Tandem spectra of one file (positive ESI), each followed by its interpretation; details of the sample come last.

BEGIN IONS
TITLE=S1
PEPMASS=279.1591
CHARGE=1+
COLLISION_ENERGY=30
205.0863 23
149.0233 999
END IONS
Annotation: Tentatively Dibutyl phthalate, CCCCOC(=O)c1ccccc1C(=O)OCCCC or a related isomer (C16H22O4, [M+H]+). Likely class: Benzene and substituted derivatives. Elutes at 385 s.
Peaks:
149.0233 C8H5O3+ (C8H18O lost)
Chance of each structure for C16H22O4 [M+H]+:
Dibutyl phthalate, CCCCOC(=O)c1ccccc1C(=O)OCCCC (0.44)
Diisobutyl phthalate, CC(C)COC(=O)c1ccccc1C(=O)OCC(C)C (0.06)
Octyl hydrogen phthalate, CCCCCCCCOC(=O)c1ccccc1C(=O)O (0.05)
not listed (0.45)

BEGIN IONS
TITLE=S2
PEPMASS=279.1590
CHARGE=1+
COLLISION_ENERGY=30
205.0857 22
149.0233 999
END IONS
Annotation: Tentatively Dibutyl phthalate, CCCCOC(=O)c1ccccc1C(=O)OCCCC or a related isomer (C16H22O4, [M+H]+). Likely class: Benzene and substituted derivatives. Elutes at 375 s.
Peaks:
149.0233 C8H5O3+ (C8H18O lost)
Chance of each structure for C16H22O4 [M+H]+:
Dibutyl phthalate, CCCCOC(=O)c1ccccc1C(=O)OCCCC (0.44)
Diisobutyl phthalate, CC(C)COC(=O)c1ccccc1C(=O)OCC(C)C (0.06)
Octyl hydrogen phthalate, CCCCCCCCOC(=O)c1ccccc1C(=O)O (0.05)
not listed (0.45)

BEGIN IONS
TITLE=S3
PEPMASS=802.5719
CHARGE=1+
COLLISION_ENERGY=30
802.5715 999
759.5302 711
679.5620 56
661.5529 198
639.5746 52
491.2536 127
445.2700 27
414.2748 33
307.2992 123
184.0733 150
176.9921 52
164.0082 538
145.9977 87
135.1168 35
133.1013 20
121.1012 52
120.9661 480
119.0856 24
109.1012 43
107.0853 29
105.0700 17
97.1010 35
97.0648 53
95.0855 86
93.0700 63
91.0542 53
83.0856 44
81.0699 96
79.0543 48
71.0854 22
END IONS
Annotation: Ion formula probably C45H82NNaO7P+. Likely class: Glycerophospholipids. Elutes at 381 s.
Peaks:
79.0543 C6H7+
81.0699 C6H9+
83.0856 C6H11+
91.0542 C7H7+
93.0700 C7H9+
95.0855 C7H11+
97.0648 C6H9O+
97.1010 C7H13+
107.0853 C8H11+
109.1012 C8H13+
121.1012 C9H13+
135.1168 C10H15+
145.9977 C2H6NNaO3P+
164.0082 C2H8NNaO4P+
176.9921 C3H7NaO5P+
307.2992 C21H39O+
414.2748 C20H42NNaO4P+
491.2536 C25H41NaO6P+
661.5529 C43H74NaO3+ (C2H8NO4P lost)
759.5302 C43H77NaO7P+ (C2H5N lost)
802.5715 C45H82NNaO7P+ precursor

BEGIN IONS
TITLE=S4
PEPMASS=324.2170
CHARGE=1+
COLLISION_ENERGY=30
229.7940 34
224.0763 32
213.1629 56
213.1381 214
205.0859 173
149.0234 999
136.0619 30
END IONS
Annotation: Ion formula probably C18H30NO4+. Likely class: Benzene and substituted derivatives. Elutes at 383 s.
Peaks:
149.0234 C8H5O3+ (C10H25NO lost)
213.1629 C16H21+ (C2H9NO4 lost)

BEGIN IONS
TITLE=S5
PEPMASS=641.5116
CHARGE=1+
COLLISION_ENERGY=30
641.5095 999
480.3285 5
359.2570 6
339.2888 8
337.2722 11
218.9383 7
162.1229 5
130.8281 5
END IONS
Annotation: C39H70NaO5+; most likely C39H70O5 as [M+Na]+. No structure assigned. Likely class: Glycerolipids. A better scan would help confirm this. Elutes at 378 s.
Peaks:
337.2722 C19H38NaO3+
339.2888 C21H39O3+
359.2570 C23H35O3+
641.5095 C39H70NaO5+ precursor

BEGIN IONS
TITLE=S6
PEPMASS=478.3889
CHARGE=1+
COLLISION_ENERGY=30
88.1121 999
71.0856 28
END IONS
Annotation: Ion formula probably C29H52NO4+. Elutes at 389 s.
Peaks:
88.1121 C5H14N+

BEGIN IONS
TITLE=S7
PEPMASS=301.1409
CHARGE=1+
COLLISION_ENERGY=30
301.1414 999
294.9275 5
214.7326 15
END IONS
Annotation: Composition C16H22NaO4+; not identified further. Another ion of the same compound would help confirm this. Elutes at 391 s.

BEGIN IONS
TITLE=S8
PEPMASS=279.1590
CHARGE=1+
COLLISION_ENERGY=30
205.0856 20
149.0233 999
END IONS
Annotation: Tentatively Dibutyl phthalate, CCCCOC(=O)c1ccccc1C(=O)OCCCC or a related isomer (C16H22O4, [M+H]+). Likely class: Benzene and substituted derivatives. Elutes at 380 s.
Peaks:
149.0233 C8H5O3+ (C8H18O lost)
Chance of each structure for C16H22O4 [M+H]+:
Dibutyl phthalate, CCCCOC(=O)c1ccccc1C(=O)OCCCC (0.44)
Diisobutyl phthalate, CC(C)COC(=O)c1ccccc1C(=O)OCC(C)C (0.06)
Octyl hydrogen phthalate, CCCCCCCCOC(=O)c1ccccc1C(=O)O (0.05)
not listed (0.45)

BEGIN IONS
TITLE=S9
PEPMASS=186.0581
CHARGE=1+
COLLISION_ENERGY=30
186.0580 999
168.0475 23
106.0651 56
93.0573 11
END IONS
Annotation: Ion formula probably C8H12NO2S+. This spectrum alone may not be enough to confirm it. Elutes at 384 s.
Peaks:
93.0573 C6H7N+•
106.0651 C7H8N+ (CH4O2S lost)
168.0475 C8H10NOS+ (H2O lost)
186.0580 C8H12NO2S+ precursor

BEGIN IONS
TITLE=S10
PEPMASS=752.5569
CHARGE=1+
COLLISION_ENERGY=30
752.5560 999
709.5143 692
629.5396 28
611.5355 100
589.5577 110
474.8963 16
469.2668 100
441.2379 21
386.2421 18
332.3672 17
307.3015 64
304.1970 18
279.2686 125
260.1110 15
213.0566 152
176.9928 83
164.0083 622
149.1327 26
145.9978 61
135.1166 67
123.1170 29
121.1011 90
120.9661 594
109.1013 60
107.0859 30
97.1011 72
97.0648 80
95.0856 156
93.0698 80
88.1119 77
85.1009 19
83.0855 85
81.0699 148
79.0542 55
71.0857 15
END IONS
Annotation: Probably PE O-36:2, C41H80NO7P, as [M+Na]+. Another ion of the same compound would help confirm this. Elutes at 389 s.
Peaks:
79.0542 C6H7+
81.0699 C6H9+
83.0855 C6H11+
88.1119 C5H14N+
93.0698 C7H9+
95.0856 C7H11+
97.0648 C6H9O+
97.1011 C7H13+
107.0859 C8H11+
109.1013 C8H13+
121.1011 C9H13+
123.1170 C9H15+
135.1166 C10H15+
145.9978 C2H6NNaO3P+
164.0083 C2H8NNaO4P+
176.9928 C3H7NaO5P+
279.2686 C19H35O+
611.5355 C39H72NaO3+ (C2H8NO4P lost)
709.5143 C39H75NaO7P+ (C2H5N lost)
752.5560 C41H80NNaO7P+ precursor

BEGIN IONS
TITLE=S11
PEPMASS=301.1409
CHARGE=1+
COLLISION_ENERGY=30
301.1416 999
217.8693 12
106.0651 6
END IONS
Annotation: Composition C16H22NaO4+; not identified further. Another ion of the same compound would help confirm this. Elutes at 394 s.

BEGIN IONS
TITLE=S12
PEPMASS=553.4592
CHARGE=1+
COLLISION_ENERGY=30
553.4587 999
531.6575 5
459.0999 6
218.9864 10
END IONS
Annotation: Composition C35H62NaO3+; not identified further. Another ion of the same compound would help confirm this. Elutes at 401 s.

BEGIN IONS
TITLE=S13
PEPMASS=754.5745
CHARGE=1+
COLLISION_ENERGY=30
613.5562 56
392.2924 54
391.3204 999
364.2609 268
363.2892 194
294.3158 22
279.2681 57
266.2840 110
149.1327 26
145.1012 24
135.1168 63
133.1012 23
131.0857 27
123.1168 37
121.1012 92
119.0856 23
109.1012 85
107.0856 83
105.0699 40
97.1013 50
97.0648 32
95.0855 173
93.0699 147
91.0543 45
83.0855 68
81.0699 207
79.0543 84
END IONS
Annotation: Tentatively the lipid PE O-38:4 (C43H80NO7P, [M+H]+). Elutes at 373 s.
Peaks:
79.0543 C6H7+
81.0699 C6H9+
83.0855 C6H11+
91.0543 C7H7+
93.0699 C7H9+
95.0855 C7H11+
97.1013 C7H13+
107.0856 C8H11+
109.1012 C8H13+
121.1012 C9H13+
135.1168 C10H15+
266.2840 C18H36N+
279.2681 C19H35O+
363.2892 C23H39O3+
364.2609 C18H39NO4P+
391.3204 C25H43O3+
392.2924 C20H43NO4P+
613.5562 C41H73O3+ (C2H8NO4P lost)

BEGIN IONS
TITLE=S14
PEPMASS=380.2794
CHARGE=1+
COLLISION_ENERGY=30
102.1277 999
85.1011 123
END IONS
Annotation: Ion formula probably C22H38NO4+. Elutes at 390 s.
Peaks:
85.1011 C6H13+
102.1277 C6H16N+

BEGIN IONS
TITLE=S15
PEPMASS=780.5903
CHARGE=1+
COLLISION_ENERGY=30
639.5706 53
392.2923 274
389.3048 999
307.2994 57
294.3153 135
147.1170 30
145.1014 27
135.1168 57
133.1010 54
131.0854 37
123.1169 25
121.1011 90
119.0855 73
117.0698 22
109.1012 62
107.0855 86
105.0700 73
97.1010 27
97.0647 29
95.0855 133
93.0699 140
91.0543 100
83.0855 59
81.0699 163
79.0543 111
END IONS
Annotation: Tentatively the lipid PE O-40:5 (C45H82NO7P, [M+H]+). Elutes at 382 s.
Peaks:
79.0543 C6H7+
81.0699 C6H9+
83.0855 C6H11+
91.0543 C7H7+
93.0699 C7H9+
95.0855 C7H11+
105.0700 C8H9+
107.0855 C8H11+
109.1012 C8H13+
119.0855 C9H11+
121.1011 C9H13+
133.1010 C10H13+
135.1168 C10H15+
294.3153 C20H40N+
307.2994 C21H39O+
389.3048 C25H41O3+
392.2923 C20H43NO4P+
639.5706 C43H75O3+ (C2H8NO4P lost)

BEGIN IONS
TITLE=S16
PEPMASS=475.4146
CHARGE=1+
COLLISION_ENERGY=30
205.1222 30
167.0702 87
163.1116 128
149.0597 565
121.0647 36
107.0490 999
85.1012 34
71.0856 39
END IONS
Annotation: [M+H]+ of C31H54O3; probably octadecyl 3-(3-tert-butyl-4-hydroxyphenyl)propanoate, CCCCCCCCCCCCCCCCCCOC(=O)CCc1ccc(O)c(C(C)(C)C)c1 or a near isomer. Likely class: Fatty Acyls. Elutes at 398 s.
Peaks:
107.0490 C7H7O+
149.0597 C9H9O2+
163.1116 C11H15O+
167.0702 C9H11O3+
Chance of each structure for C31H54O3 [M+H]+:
octadecyl 3-(3-tert-butyl-4-hydroxyphenyl)propanoate, CCCCCCCCCCCCCCCCCCOC(=O)CCc1ccc(O)c(C(C)(C)C)c1 (0.71)
tetradecyl 3-(3,5-ditert-butyl-4-hydroxyphenyl)propanoate, CCCCCCCCCCCCCCOC(=O)CCc1cc(C(C)(C)C)c(O)c(C(C)(C)C)c1 (0.04)
not listed (0.25)

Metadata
Sample origin: Homo sapiens
Instrument: Thermo Q Exactive HF hybrid Orbitrap
Genotype: wild type
Mass range: lowmz
Time: 12 days
Method: reversed phase C18, positive mode
Material: iPSC-derived cardiomyocytes
Treatment: fatty acid supplementation
Study: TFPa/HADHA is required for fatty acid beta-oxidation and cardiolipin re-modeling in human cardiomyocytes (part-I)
